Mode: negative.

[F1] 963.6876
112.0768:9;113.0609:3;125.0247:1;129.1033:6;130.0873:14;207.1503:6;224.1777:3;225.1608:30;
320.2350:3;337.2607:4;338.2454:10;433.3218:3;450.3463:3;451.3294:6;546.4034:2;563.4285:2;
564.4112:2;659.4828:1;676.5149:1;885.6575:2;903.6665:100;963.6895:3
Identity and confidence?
Mass differences fit C2H4O2 to 903.6665. By mass alone: 130.0873 C6H12NO2-, 129.1033 C6H13N2O-, 112.0768 C6H10NO-. Energy setting: 27.5.

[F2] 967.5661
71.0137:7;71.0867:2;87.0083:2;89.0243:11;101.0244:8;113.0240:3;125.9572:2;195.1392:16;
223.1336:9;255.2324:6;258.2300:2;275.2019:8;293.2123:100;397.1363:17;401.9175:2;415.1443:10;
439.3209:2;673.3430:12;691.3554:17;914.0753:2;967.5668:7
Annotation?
By mass alone: 101.0244 C4H5O3-, 89.0243 C3H5O3-, 71.0137 C3H3O2-. Energy setting: 27.5.

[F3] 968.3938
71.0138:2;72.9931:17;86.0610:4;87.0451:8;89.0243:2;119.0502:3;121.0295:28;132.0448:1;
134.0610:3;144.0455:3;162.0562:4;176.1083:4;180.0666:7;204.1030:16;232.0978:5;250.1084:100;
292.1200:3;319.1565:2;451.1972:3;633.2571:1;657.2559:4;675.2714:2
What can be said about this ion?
By mass alone: 87.0451 C4H7O2-, 72.9931 C2HO3-. Energy setting: 27.5.

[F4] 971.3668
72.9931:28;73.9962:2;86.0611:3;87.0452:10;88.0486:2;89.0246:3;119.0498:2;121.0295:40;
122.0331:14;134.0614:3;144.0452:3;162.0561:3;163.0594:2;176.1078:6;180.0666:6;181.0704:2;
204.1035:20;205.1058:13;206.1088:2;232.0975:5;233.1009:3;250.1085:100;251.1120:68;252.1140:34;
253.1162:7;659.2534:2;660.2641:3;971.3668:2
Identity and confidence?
By mass alone: 87.0452 C4H7O2-, 72.9931 C2HO3-. Energy setting: 27.5.

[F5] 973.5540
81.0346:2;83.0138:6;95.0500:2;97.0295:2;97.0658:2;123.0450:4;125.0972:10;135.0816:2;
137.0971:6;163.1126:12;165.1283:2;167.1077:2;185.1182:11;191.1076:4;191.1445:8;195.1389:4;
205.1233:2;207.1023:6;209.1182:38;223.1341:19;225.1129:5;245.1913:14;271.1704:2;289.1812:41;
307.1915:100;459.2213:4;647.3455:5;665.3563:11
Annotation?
By mass alone: 163.1126 C11H15O-, 137.0971 C9H13O-, 125.0972 C8H13O-, 83.0138 C4H3O2-. Energy setting: 27.5.

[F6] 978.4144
71.0137:6 C3H3O2-;85.0296:1;89.0243:10 C3H5O3-;115.0766:1;121.0295:100 C7H5O2-;201.1279:3;232.1342:1;271.1332:1;
278.1403:5 C15H20NO4-;301.1452:5 C18H21O4-;319.1550:17 C18H23O5-;387.1312:2;429.1417:2;431.2072:3;451.1977:22 C23H31O9-;475.2002:2;
493.2093:4 C25H33O10-;535.2192:6;615.2460:4 C32H39O12-;657.2562:57 C34H41O13-;918.3931:8 C49H60NO16- (loss of C2H4O2)
Identity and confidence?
Tentative composition C51H64NO18-. (p = 0.53). Energy setting: 27.5.
Structure candidates for C51H65NO18 [M-H]-, most likely first: CCCCCC(=O)NC(c1ccccc1)C(O)C(=O)OC1CC2(O)C(OC(=O)c3ccccc3)C3C4(OC(C)=O)COC4CC(OC4OCC(O)C(O)C4O)C3(C)C(=O)C(OC(C)=O)C(=C1C)C2(C)C (0.27); other (0.73)

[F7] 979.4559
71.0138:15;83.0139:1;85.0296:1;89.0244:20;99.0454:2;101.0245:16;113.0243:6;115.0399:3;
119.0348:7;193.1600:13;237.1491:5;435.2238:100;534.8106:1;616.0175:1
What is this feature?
By mass alone: 119.0348 C4H7O4-, 113.0243 C5H5O3-, 101.0245 C4H5O3-, 89.0244 C3H5O3-, 71.0138 C3H3O2-. Energy setting: 27.5.

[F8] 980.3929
71.0137:2;72.9930:17 C2HO3-;89.0244:2;98.0610:3;99.0452:8 C5H7O2-;119.0500:3;121.0295:24 C7H5O2-;188.1079:5 C12H14NO-;
216.1029:14 C13H14NO2-;244.0982:4 C14H14NO3-;262.1084:100 C14H16NO4-;304.1204:2;319.1557:2;451.1966:3;657.2585:4;675.2648:1
Annotation?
Tentative composition C50H62NO19-. Class: Prenol lipids. (p = 0.85). Energy setting: 27.5.
Structure candidates, most likely first: 7-Xylosyl-10-deacetyltaxol B, CC=C(C)C(=O)NC(c1ccccc1)C(O)C(=O)OC1CC2(O)C(OC(=O)c3ccccc3)C3C4(OC(C)=O)COC4CC(OC4OCC(O)C(O)C4O)C3(C)C(=O)C(O)C(=C1C)C2(C)C as [M+CH3COO]- (0.12); CC(=O)OC1CC2OCC2(OC(C)=O)C2C(OC(C)=O)C3(C(C)(C)O)CC(OC(=O)C(O)C(NC(=O)OC(C)(C)C)c4ccccc4)C(C)=C3C(OC(=O)c3ccccc3)C(OC(C)=O)C12C as [M+HCOO]- (0.04); other (0.84)

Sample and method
Source given for the study: Taxus wallichiana var. chinensis
Acquired on: Q Exactive
Dataset: Reference metabolome of Taxus wallichiana var. chinensis, several tissues, redundant spectra removed
